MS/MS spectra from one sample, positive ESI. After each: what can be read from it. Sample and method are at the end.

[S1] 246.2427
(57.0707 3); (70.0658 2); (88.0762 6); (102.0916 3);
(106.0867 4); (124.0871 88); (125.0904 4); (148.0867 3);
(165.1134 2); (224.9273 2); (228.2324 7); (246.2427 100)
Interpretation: Ion formula C14H32NO2+; adduct and structure open. Observed at 3.7 min.

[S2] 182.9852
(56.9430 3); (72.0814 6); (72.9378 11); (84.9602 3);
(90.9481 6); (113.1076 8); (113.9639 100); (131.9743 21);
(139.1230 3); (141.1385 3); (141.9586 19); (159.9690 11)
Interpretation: Likely inorganic or metal-containing ion. (p = 0.80). Observed at 3.8 min.

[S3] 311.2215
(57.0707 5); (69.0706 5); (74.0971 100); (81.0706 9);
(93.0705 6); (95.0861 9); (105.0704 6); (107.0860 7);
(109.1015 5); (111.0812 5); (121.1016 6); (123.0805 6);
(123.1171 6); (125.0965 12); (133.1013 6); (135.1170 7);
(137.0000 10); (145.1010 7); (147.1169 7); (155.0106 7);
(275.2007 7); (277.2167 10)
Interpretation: Ion formula C18H31O4+; adduct and structure open. Some main peaks are unassigned, so the spectrum may be mixed. Observed at 3.8 min.

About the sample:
Sample origin: Homo sapiens
Mass spectrometer: Q Exactive
Study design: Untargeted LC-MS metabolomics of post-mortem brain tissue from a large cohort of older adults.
Material: brain tissue
Project: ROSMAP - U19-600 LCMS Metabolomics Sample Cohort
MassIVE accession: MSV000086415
